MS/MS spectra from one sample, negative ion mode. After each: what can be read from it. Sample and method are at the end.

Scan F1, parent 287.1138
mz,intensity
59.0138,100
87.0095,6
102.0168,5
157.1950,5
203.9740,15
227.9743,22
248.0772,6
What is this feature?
Ion formula probably C13H19O7-. The spectrum may be mixed. Eluted at 17.3 min. Collision energy 30.
Peak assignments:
  59.0138 C2H3O2-
  87.0095 C3H3O3-

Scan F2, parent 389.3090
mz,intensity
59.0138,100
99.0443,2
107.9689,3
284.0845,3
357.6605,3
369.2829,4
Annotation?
Formula candidates: C22H45O3S- 0.57. The first would be C22H46O3S as [M-H]-. Eluted at 17.3 min. Collision energy 30.

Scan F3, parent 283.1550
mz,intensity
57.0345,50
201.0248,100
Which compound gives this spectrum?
The ion is C15H23O5-. This scan alone may not settle the call. The spectrum may be mixed. Eluted at 17.3 min. Collision energy 30.

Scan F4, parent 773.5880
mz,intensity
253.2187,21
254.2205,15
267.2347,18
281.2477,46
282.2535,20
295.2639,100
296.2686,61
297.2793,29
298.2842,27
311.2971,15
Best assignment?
[M-H]- of PE 38:1, C43H84NO8P. The selected precursor is its M+1 isotope peak. Eluted at 17.3 min. Collision energy 30.

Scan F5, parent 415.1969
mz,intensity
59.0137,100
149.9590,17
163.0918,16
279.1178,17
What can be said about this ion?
Ion formula probably C20H31O9-. The spectrum may be mixed. Eluted at 17.3 min. Collision energy 30.
Peak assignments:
  59.0137 C2H3O2-

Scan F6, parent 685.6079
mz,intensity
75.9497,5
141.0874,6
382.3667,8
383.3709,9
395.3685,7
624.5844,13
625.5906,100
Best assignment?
Formula candidates: C40H81N2O6- 0.14. The spectrum may be mixed. Eluted at 17.3 min. Collision energy 30.

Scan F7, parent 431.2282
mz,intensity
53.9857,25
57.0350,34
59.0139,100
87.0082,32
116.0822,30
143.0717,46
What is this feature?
Ion formula probably C21H35O9-. Eluted at 17.3 min. Collision energy 30.
Peak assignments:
  57.0350 C3H5O-
  59.0139 C2H3O2-
  87.0082 C3H3O3-
  143.0717 C7H11O3-

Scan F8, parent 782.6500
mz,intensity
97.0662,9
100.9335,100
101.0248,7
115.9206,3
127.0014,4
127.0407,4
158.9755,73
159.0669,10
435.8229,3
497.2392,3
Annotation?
Unassigned. The spectrum may be mixed. Eluted at 17.3 min. Collision energy 30.

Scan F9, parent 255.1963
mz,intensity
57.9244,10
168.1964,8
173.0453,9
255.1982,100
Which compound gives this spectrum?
The ion is C15H27O3-. This scan alone may not settle the call. The spectrum may be mixed. Eluted at 17.3 min. Collision energy 30.

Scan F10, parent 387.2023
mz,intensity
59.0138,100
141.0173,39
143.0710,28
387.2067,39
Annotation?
Ion formula probably C19H31O8-. The spectrum may be mixed. Eluted at 17.3 min. Collision energy 30.
Peak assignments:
  59.0138 C2H3O2-
  143.0710 C7H11O3-
  387.2067 precursor

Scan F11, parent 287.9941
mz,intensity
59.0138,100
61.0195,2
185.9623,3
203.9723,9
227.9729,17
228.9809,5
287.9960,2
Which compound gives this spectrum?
Formula candidates: C8H8N3O5P2- 0.64. The first would be C8H9N3O5P2 as [M-H]-. Assuming C8H8N3O5P2-: peaks explained: 227.9729 C6H4N3O3P2-, 59.0138 C2H3O2-. Precursor loses C2H4O2 to 227.9729. Eluted at 17.3 min. Collision energy 30.

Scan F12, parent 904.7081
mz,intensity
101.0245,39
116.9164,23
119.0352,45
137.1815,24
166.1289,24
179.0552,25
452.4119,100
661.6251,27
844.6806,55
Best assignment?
Probably HexCer 42:0;O4, C48H95NO10, as [M+CH3COO]-. This scan alone may not settle the call. Eluted at 17.3 min. Collision energy 30.
Peak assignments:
  101.0245 C4H5O3-
  119.0352 C4H7O4-
  179.0552 C6H11O6-
  452.4119 C28H54NO3-

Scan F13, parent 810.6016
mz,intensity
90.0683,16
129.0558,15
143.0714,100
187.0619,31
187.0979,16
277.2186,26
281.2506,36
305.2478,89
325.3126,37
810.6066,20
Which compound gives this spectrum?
Ion formula probably C46H85NO8P-. The spectrum may be mixed. Eluted at 17.3 min. Collision energy 30.
Peak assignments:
  129.0558 C6H9O3-
  143.0714 C7H11O3-
  187.0619 C8H11O5-
  187.0979 C9H15O4-
  305.2478 C20H33O2-
  810.6066 precursor

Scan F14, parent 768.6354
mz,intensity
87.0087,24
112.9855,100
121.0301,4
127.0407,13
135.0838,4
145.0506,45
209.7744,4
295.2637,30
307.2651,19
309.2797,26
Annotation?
No confident match or formula. Eluted at 17.3 min. Collision energy 30.

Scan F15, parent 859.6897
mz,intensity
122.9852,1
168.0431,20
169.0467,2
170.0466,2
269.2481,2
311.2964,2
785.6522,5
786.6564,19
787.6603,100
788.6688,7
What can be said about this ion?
Probably SM 41:1;O2, C46H93N2O6P, as [M+CH3COO]-. Eluted at 17.3 min. Collision energy 30.
Peak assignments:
  168.0431 C4H11NO4P-
  785.6522 C45H90N2O6P- loss of C3H6O2
  787.6603 C46H92O7P- loss of C2H4N2O

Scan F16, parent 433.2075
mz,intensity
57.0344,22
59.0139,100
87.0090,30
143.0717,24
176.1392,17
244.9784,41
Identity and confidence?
Ion formula probably C20H33O10-. This scan alone may not settle the call. The spectrum may be mixed. Eluted at 17.3 min. Collision energy 30.
Peak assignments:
  57.0344 C3H5O-
  59.0139 C2H3O2-
  87.0090 C3H3O3-
  143.0717 C7H11O3-

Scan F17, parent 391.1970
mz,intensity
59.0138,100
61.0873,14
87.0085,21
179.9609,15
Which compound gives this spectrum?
Ion formula probably C18H31O9-. The spectrum may be mixed. Eluted at 17.3 min. Collision energy 30.
Peak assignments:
  59.0138 C2H3O2-
  87.0085 C3H3O3-

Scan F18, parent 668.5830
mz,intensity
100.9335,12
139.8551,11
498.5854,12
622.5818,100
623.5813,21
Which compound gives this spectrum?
Ion formula probably C40H78NO6-. This scan alone may not settle the call. Eluted at 17.3 min. Collision energy 30.

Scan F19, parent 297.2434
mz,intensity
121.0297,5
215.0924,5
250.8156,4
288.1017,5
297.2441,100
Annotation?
The ion is C18H33O3-. This scan alone may not settle the call. Eluted at 17.3 min. Collision energy 30.

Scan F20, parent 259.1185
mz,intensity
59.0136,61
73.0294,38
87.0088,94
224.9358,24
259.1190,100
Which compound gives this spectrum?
C12H19O6-; most likely C12H20O6 as [M-H]-. No structure assigned. Eluted at 17.3 min. Collision energy 30.
Peak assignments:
  59.0136 C2H3O2-
  73.0294 C3H5O2-
  87.0088 C3H3O3-
  259.1190 precursor

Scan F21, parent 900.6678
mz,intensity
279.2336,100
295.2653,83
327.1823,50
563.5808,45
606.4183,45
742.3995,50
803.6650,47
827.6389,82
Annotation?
The ion is C50H95NO10P-. This scan alone may not settle the call. Eluted at 17.3 min. Collision energy 30.
Peak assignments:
  279.2336 C18H31O2-
  803.6650 C49H89NO7-•
  827.6389 C47H90NO8P-•

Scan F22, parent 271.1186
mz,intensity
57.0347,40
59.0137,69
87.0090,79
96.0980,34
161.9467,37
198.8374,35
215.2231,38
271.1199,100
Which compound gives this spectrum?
The ion is C13H19O6-. This scan alone may not settle the call. Eluted at 17.3 min. Collision energy 30.
Peak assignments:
  57.0347 C3H5O-
  59.0137 C2H3O2-
  87.0090 C3H3O3-
  271.1199 precursor

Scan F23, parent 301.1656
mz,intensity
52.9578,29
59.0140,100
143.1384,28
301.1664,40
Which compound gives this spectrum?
Ion formula probably C15H25O6-. The spectrum may be mixed. Eluted at 17.3 min. Collision energy 30.
Peak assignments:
  59.0140 C2H3O2-
  301.1664 precursor

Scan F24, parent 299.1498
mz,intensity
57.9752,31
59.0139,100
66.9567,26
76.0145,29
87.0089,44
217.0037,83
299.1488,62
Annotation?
Ion formula probably C15H23O6-. This scan alone may not settle the call. The spectrum may be mixed. Eluted at 17.3 min. Collision energy 30.

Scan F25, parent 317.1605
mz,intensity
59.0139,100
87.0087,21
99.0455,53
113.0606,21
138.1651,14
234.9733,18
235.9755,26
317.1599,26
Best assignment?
Ion formula probably C15H25O7-. Eluted at 17.3 min. Collision energy 30.
Peak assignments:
  59.0139 C2H3O2-
  87.0087 C3H3O3-
  99.0455 C5H7O2-
  113.0606 C6H9O2-
  317.1599 precursor

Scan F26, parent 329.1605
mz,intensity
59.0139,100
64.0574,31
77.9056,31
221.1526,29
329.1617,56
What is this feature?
Ion formula probably C16H25O7-. This scan alone may not settle the call. Eluted at 17.3 min. Collision energy 30.
Peak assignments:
  59.0139 C2H3O2-
  329.1617 precursor

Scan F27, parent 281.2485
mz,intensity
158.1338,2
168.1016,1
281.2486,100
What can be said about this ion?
Ion formula probably C18H33O2-. This scan alone may not settle the call. Eluted at 17.3 min. Collision energy 30.

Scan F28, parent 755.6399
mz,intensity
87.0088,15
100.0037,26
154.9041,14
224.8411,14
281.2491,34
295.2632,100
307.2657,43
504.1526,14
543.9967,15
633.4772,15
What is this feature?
Unassigned. Eluted at 17.3 min. Collision energy 30.

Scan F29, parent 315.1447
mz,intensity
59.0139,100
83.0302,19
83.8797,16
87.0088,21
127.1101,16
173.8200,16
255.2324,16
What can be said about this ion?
The ion is C15H23O7-. This scan alone may not settle the call. Eluted at 17.3 min. Collision energy 30.
Peak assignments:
  59.0139 C2H3O2-
  87.0088 C3H3O3-

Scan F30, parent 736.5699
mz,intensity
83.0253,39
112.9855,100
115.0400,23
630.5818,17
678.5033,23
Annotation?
Probably Cer 39:1;O3, C39H77NO4, as [M+CF3COO]-. Another ion of the same compound would help confirm this. Eluted at 17.3 min. Collision energy 30.
Peak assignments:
  112.9855 C2F3O2-
  115.0400 C5H7O3-
  630.5818 C39H75F3NO-

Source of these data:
Sample origin: Caenorhabditis elegans
MS platform: Thermo Orbitrap ID-X Tribrid
Study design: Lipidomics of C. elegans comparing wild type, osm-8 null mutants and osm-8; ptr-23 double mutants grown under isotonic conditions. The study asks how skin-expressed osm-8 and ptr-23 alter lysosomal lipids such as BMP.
Run details: method: negative mode lipidomics, C18; material: whole worms (day 1 adults); time: day 1 adult; medium: NGM plates with OP50, 51 mM NaCl; genotype: wild type
Study: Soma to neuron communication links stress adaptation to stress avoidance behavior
